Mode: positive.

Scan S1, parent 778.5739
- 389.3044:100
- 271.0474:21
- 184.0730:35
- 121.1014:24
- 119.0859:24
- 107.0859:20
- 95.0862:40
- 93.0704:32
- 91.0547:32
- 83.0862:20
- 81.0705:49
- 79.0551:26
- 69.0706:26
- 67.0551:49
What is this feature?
Assigned ions: 95.0862 C7H11+, 93.0704 C7H9+, 81.0705 C6H9+, 67.0551 C5H7+. Ion formula probably C45H81NO7P+. Class: Glycerophospholipids. RT = 611 s Energy setting: 30.

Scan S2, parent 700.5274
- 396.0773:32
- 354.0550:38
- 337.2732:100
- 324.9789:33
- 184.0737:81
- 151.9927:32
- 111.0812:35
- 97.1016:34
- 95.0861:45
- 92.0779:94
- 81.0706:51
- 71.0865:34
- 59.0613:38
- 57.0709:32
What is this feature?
Assigned ions: 184.0737 C5H15NO4P+, 111.0812 C7H11O+, 97.1016 C7H13+, 95.0861 C7H11+, 81.0706 C6H9+, 71.0865 C5H11+. Ion formula probably C39H75NO7P+. RT = 599 s Energy setting: 30.

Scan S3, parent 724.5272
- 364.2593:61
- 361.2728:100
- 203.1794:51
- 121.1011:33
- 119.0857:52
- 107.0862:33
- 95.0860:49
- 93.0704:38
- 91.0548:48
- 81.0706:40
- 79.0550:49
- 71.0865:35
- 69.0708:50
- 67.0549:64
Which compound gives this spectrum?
Peaks explained: 203.1794 C15H23+, 119.0857 C9H11+, 95.0860 C7H11+, 79.0550 C6H7+, 69.0708 C5H9+, 67.0549 C5H7+. The ion is C41H75NO7P+. Class: Glycerophospholipids. RT = 601 s Energy setting: 30.

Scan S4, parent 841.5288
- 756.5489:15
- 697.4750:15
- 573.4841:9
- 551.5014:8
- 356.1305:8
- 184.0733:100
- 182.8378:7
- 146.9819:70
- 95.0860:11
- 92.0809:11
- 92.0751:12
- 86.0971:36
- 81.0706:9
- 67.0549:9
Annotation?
By mass alone: 95.0860 C7H11+, 86.0971 C5H12N+, 81.0706 C6H9+, 67.0549 C5H7+. No formula scored well. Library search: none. RT = 594 s Energy setting: 30.

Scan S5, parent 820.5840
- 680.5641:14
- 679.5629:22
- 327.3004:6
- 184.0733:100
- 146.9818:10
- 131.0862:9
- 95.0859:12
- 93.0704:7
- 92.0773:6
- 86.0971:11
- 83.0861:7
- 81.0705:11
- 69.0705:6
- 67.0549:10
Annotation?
Peaks explained: 184.0733 C5H15NO4P+, 131.0862 C10H11+, 95.0859 C7H11+, 86.0971 C5H12N+, 81.0705 C6H9+, 67.0549 C5H7+. Ion formula probably C47H83NO8P+. RT = 606 s Energy setting: 30.

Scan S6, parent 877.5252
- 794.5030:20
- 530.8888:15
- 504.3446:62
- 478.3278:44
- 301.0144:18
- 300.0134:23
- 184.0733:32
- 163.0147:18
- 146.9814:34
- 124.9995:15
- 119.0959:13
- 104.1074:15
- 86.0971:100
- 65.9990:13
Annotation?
By mass alone: 104.1074 C5H14NO+, 86.0971 C5H12N+. No formula scored well. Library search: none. RT = 598 s Energy setting: 30.

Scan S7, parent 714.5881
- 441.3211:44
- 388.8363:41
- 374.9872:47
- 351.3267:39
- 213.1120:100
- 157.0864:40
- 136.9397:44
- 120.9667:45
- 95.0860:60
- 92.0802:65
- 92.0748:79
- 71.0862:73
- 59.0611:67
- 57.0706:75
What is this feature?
Fragments: 157.0864 C8H13O3+, 95.0860 C7H11+, 71.0862 C5H11+, 57.0706 C4H9+. Ion formula probably C41H80NO8+. Much of the strong signal is not assigned to this ion. RT = 597 s Energy setting: 30.

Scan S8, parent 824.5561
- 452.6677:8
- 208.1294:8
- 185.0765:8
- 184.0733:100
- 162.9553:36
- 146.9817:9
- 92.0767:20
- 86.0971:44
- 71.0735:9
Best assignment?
Probably PC 36:2, C44H84NO8P, as [M+K]+. Another ion of the same compound would help confirm this. RT = 599 s Energy setting: 30.

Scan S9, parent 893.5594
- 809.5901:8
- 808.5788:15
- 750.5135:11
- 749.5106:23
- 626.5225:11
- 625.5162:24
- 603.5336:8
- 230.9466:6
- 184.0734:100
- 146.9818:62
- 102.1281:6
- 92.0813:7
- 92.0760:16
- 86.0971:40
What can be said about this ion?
By mass alone: 102.1281 C6H16N+, 86.0971 C5H12N+. No formula scored well. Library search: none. RT = 601 s Energy setting: 30.

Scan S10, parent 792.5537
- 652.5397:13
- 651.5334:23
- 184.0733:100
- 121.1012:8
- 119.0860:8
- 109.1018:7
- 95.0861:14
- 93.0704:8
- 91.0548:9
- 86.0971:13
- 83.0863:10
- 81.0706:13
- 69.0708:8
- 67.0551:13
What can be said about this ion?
Assigned ions: 184.0733 C5H15NO4P+, 95.0861 C7H11+, 86.0971 C5H12N+, 67.0551 C5H7+. Ion formula probably C45H79NO8P+. Class: Glycerophospholipids. RT = 594 s Energy setting: 30.

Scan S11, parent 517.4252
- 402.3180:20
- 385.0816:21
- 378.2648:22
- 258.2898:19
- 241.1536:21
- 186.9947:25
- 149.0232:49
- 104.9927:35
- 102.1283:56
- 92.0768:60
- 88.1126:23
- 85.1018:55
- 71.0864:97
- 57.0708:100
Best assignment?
Main product ions: 71.0864 C5H11+, 57.0708 C4H9+. Ion formula probably C33H57O4+. RT = 611 s Energy setting: 30.

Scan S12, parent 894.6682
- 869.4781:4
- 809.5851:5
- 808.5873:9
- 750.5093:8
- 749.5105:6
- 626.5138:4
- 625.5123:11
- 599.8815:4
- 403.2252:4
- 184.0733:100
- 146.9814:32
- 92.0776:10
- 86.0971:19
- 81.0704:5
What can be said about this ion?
By mass alone: 86.0971 C5H12N+, 81.0704 C6H9+. No formula scored well. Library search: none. RT = 598 s Energy setting: 30.

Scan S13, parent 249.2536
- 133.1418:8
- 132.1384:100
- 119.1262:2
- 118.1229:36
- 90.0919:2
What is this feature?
By mass alone: 132.1384 C7H18NO+, 118.1229 C6H16NO+. No formula scored well. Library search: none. RT = 595 s Energy setting: 30.

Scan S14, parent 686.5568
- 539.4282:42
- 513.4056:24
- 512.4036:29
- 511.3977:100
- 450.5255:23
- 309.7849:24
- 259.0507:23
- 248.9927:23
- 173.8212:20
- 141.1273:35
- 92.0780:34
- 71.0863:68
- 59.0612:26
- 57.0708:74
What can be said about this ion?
Fragments: 141.1273 C9H17O+, 71.0863 C5H11+, 57.0708 C4H9+. Ion formula probably C39H76NO8+. RT = 593 s Energy setting: 30.

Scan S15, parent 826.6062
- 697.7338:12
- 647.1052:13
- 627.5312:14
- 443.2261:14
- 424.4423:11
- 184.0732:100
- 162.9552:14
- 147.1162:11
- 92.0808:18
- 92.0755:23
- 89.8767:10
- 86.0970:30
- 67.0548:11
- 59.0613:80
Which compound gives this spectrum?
By mass alone: 86.0970 C5H12N+, 67.0548 C5H7+. No formula scored well. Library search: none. RT = 604 s Energy setting: 30.

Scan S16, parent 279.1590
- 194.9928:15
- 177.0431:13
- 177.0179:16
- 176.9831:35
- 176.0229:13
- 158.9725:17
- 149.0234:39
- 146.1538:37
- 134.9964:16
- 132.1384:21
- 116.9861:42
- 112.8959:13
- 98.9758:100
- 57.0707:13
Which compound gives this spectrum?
The ion is C16H23O4+. Much of the strong signal is not assigned to this ion. The spectrum may be mixed. RT = 598 s Energy setting: 30.

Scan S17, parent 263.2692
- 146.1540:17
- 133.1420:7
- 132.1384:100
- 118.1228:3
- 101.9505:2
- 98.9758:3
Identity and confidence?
C14H35N2O2+; most likely C7H17NO as [2M+H]+. No structure assigned. Class: Organonitrogen compounds. Another ion of the same compound would help confirm this. RT = 607 s Energy setting: 30.

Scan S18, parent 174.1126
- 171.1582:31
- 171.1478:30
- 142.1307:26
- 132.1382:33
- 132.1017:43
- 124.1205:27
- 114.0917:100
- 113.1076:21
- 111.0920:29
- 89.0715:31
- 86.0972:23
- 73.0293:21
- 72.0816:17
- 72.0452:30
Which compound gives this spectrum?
Losses from the precursor: C2H2O to 132.1017, C2H4O2 to 114.0917. Fragments: 132.1017 C6H14NO2+, 114.0917 C6H12NO+, 72.0452 C3H6NO+. C8H16NO3+; most likely C8H15NO3 as [M+H]+. No structure assigned. RT = 608 s Energy setting: 30.

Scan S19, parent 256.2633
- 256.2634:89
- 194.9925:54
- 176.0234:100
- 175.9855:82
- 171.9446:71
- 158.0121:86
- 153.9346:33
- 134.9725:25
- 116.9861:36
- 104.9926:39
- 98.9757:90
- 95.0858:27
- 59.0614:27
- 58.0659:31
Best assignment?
By mass alone: 58.0659 C3H8N+. No formula scored well. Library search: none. RT = 606 s Energy setting: 30.

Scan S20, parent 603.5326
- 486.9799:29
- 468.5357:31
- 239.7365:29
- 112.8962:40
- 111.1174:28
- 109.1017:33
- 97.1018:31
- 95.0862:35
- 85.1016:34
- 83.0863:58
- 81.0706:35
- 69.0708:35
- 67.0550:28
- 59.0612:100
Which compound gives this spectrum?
Ion formula probably C39H71O4+. A better scan would help confirm this. RT = 603 s Energy setting: 30.

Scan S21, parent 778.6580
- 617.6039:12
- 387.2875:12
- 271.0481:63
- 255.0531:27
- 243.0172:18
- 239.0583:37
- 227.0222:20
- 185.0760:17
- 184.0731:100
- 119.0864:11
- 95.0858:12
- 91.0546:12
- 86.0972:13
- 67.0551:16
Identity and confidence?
By mass alone: 119.0864 C9H11+, 95.0858 C7H11+, 91.0546 C7H7+, 86.0972 C5H12N+, 67.0551 C5H7+. No formula scored well. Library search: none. RT = 608 s Energy setting: 30.

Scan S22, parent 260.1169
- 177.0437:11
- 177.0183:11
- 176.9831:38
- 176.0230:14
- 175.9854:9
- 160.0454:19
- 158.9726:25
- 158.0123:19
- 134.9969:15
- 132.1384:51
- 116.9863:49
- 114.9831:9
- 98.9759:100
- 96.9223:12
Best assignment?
By mass alone: 132.1384 C7H18NO+. No formula scored well. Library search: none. RT = 606 s Energy setting: 30.

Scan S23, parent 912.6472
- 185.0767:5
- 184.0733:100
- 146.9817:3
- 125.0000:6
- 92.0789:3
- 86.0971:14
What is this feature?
Fragments: 184.0733 C5H15NO4P+, 125.0000 C2H6O4P+, 86.0971 C5H12N+. Probably PC 46:9, C54H90NO8P, as [M+H]+. RT = 601 s Energy setting: 30.

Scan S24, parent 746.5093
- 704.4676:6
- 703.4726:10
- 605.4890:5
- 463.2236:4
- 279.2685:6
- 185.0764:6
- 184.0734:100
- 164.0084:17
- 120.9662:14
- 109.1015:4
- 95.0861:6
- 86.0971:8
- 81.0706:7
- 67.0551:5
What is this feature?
Peaks explained: 704.4676 C38H68NNaO7P+, 703.4726 C39H69NaO7P+, 279.2685 C19H35O+, 164.0084 C2H8NNaO4P+, 86.0971 C5H12N+, 81.0706 C6H9+. Ion formula probably C41H74NNaO7P+. Class: Glycerophospholipids. The spectrum may be mixed. RT = 594 s Energy setting: 30.

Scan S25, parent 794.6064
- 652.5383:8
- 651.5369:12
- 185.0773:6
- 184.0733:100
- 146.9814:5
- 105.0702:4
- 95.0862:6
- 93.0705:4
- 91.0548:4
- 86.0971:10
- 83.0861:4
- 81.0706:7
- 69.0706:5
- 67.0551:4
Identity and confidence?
Peaks explained: 184.0733 C5H15NO4P+, 86.0971 C5H12N+. C46H85NO7P+; most likely C46H84NO7P as [M+H]+. No structure assigned. Class: Glycerophospholipids. The spectrum may be mixed. RT = 594 s Energy setting: 30.

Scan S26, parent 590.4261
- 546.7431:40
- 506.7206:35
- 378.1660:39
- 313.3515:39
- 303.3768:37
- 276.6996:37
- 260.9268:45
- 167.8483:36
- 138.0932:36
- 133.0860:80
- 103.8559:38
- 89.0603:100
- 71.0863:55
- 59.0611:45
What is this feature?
[M+NH4]+ of C31H56O9; best candidate, uncertain: CCCCCCCCCc1ccc(OCCOCCOCCOCCOCCOCCOCCOCCO)cc1. Much of the strong signal is not assigned to this ion. RT = 610 s Energy setting: 30.

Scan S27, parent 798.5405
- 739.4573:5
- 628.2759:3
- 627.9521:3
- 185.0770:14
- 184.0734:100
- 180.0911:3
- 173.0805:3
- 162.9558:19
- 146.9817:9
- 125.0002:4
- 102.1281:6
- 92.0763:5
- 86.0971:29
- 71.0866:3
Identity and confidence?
Probably PC 34:1, C42H82NO8P, as [M+K]+. Another ion of the same compound would help confirm this. RT = 596 s Energy setting: 30.

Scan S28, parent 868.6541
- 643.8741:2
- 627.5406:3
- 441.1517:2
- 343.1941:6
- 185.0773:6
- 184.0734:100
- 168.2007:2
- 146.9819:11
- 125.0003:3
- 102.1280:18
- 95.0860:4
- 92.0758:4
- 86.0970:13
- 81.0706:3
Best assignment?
By mass alone: 102.1280 C6H16N+, 86.0970 C5H12N+. No formula scored well. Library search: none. RT = 602 s Energy setting: 30.

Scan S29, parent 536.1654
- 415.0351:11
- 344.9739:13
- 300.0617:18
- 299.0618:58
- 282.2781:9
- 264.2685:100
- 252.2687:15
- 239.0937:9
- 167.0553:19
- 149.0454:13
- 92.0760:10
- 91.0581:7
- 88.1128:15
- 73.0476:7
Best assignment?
By mass alone: 149.0454 C5H9O5+, 88.1128 C5H14N+. No formula scored well. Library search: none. RT = 603 s Energy setting: 30.

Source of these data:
Sample origin: Homo sapiens
Instrument: Thermo Q Exactive Orbitrap
Run details: material: cultured cells; strain: mobilized peripheral blood CD34+ cells; group: mPB-CD34+; chromatography: Reversed phase; ACQUITY UPLC HSS T3 (150 x 2.1mm,1.8um)
Data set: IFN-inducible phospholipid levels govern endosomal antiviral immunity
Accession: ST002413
